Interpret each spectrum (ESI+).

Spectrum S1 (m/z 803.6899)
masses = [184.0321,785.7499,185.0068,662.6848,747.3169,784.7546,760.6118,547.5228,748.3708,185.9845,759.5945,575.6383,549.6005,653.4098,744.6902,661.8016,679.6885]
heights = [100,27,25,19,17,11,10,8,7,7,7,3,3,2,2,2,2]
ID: Tentatively the lipid SM 41:1;O2 (C46H94N2O6P, [M]+). The selected precursor is its M+2 isotope peak. Confidence 0.62. It comes off at 64.8 min.

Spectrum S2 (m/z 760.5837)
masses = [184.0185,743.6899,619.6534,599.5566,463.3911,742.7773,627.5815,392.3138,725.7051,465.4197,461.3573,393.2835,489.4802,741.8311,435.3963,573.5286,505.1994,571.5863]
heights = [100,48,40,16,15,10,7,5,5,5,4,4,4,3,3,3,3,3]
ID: Tentative composition C42H83NO8P+. Much of the strong signal is not assigned to this ion. It comes off at 64.9 min.

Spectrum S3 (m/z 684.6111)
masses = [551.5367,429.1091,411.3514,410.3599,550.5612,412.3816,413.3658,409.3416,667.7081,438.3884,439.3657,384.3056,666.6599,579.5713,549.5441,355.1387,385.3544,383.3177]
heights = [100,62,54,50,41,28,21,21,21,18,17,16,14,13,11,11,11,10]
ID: Tentative composition C41H82NO6+. It comes off at 64.0 min.

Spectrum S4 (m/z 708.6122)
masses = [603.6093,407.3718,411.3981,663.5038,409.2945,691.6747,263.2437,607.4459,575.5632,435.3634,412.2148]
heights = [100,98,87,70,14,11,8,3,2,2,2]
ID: Composition C43H82NO6+; not identified further. A better scan would help confirm this. It comes off at 64.8 min.

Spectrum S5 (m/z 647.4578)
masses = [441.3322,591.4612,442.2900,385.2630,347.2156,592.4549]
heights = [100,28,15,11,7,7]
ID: Composition C42H64O3P+; not identified further. A better scan would help confirm this. It comes off at 64.5 min.

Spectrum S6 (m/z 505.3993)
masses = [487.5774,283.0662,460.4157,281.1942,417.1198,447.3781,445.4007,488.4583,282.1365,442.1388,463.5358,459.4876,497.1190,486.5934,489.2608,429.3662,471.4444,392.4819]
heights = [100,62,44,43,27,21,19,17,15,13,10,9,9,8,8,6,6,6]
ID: Likely siloxane background ion. A better scan would help confirm this. Confidence 0.93. It comes off at 62.9 min.

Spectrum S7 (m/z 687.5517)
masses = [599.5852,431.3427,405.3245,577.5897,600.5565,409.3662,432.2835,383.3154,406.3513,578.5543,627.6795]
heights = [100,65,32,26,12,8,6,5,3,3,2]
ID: Composition C41H76NaO6+; not identified further. A better scan would help confirm this. It comes off at 64.2 min.

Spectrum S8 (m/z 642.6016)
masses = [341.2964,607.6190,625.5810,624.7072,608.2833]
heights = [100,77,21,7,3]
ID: Tentative composition C39H80NO5+. Much of the strong signal is not assigned to this ion. It comes off at 64.4 min.

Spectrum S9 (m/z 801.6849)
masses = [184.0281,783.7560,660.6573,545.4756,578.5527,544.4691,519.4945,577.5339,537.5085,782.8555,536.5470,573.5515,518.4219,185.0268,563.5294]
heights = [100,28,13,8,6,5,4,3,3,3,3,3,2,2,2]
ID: Tentatively the lipid SM 41:1;O2 (C46H93N2O6P, [M+H]+). This ion alone may not settle the call. Confidence 0.60. It comes off at 63.8 min.
Peak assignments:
578.5527: C37H72NO3+
184.0281: C8H9O3P+•

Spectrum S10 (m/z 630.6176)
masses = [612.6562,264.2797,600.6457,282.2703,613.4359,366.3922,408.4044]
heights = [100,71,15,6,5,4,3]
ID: Composition C42H80NO2+; not identified further. A better scan would help confirm this. Much of the strong signal is not assigned to this ion. It comes off at 62.9 min.

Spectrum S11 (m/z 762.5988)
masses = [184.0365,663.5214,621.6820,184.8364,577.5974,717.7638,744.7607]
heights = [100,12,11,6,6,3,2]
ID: Tentatively the lipid PC 34:0 (C42H84NO8P, [M+H]+). Confidence 0.67. It comes off at 63.8 min.
Peak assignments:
184.0365: C4H11NO5P+

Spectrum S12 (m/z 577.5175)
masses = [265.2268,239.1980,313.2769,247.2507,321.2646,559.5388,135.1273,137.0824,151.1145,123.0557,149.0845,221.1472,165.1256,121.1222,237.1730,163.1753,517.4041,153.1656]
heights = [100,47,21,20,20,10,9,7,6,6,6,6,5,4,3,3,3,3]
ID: Composition C37H69O4+; not identified further. A better scan would help confirm this. It comes off at 64.2 min.

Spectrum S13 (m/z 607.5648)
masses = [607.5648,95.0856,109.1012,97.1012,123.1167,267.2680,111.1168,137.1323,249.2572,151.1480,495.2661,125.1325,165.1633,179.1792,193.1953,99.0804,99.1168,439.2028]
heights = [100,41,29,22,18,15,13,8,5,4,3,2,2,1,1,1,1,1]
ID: Composition C39H75O4+; not identified further. Class: Glycerolipids. Confidence 1.00. It comes off at 64.4 min.
Peak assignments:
607.5648: precursor
267.2680: C18H35O+
249.2572: C18H33+
165.1633: C12H21+
151.1480: C11H19+
137.1323: C10H17+
125.1325: C9H17+
123.1167: C9H15+
111.1168: C8H15+
109.1012: C8H13+
97.1012: C7H13+
95.0856: C7H11+

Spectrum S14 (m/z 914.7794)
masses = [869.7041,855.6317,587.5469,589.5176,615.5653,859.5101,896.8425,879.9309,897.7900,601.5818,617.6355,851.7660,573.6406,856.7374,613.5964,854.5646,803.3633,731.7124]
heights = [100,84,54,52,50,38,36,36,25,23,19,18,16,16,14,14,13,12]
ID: Tentative composition C57H104NO7+. It comes off at 64.8 min.

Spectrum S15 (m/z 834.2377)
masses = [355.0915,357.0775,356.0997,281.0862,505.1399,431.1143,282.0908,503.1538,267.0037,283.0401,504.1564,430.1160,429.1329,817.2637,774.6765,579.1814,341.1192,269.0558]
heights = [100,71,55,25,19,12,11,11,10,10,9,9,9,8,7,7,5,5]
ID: Likely siloxane background ion. A better scan would help confirm this. Confidence 0.93. It comes off at 64.4 min.

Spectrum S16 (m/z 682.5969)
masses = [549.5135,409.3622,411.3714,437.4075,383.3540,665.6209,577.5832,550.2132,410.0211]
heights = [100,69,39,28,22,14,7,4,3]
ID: Composition C41H80NO6+; not identified further. Class: Glycerolipids. A better scan would help confirm this. Confidence 0.97. It comes off at 63.9 min.

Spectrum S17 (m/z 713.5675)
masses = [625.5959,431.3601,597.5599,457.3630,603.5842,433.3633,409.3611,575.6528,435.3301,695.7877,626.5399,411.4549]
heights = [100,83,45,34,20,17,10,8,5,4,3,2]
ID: Composition C43H78NaO6+; not identified further. A better scan would help confirm this. It comes off at 64.5 min.

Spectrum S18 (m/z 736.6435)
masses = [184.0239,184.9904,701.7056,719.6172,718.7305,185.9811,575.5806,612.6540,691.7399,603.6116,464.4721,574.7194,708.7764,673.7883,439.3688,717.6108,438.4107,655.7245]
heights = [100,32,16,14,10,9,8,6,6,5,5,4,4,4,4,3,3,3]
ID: Tentative composition C45H86NO6+. Confidence 0.79. It comes off at 64.3 min.
Peak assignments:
719.6172: C45H83O6+ loss of NH3
184.0239: C7H6NO5+

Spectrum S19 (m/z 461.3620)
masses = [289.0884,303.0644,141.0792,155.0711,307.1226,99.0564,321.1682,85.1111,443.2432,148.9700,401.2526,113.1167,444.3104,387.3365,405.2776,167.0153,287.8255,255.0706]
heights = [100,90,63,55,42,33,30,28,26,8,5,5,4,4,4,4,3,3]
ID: Composition C29H49O4+; not identified further. A better scan would help confirm this. Much of the strong signal is not assigned to this ion. It comes off at 63.7 min.

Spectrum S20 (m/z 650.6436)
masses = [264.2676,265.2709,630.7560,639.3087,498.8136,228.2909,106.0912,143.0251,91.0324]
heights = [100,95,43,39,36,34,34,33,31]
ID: Probably Cer 42:1;O2, C42H83NO3, as [M+H]+. Much of the strong signal is not assigned to this ion. It comes off at 64.9 min.

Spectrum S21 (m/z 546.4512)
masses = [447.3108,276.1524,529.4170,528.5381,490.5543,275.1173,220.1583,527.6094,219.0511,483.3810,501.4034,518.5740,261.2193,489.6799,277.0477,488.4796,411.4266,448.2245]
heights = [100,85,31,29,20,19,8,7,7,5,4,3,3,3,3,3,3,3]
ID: Composition C34H60NO4+; not identified further. A better scan would help confirm this. It comes off at 64.6 min.

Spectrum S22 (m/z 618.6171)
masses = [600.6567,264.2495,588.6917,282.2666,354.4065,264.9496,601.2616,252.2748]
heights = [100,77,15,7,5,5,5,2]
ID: Composition C41H80NO2+; not identified further. A better scan would help confirm this. Much of the strong signal is not assigned to this ion. It comes off at 64.0 min.

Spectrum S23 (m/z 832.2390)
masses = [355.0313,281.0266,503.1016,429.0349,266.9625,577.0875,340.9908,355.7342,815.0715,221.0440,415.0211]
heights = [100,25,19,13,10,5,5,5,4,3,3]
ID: Likely siloxane background ion. A better scan would help confirm this. Confidence 0.93. It comes off at 64.3 min.

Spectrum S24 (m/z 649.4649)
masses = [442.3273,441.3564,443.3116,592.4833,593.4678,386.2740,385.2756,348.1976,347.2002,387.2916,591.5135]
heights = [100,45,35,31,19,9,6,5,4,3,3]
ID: Tentative composition C42H64O3P+. The selected precursor is its M+2 isotope peak. It comes off at 64.6 min.

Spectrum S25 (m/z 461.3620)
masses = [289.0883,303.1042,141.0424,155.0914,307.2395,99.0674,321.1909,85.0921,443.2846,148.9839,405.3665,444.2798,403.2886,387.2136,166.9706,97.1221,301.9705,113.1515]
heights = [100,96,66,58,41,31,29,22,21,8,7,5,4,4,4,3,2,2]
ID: Composition C29H49O4+; not identified further. A better scan would help confirm this. Much of the strong signal is not assigned to this ion. It comes off at 64.7 min.

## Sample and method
Sample origin: Mus musculus
Instrument: LTQ Orbitrap Velos Pro
Time: 1 days
Treatment: mock inoculation (PBS)
Material: lung
Method: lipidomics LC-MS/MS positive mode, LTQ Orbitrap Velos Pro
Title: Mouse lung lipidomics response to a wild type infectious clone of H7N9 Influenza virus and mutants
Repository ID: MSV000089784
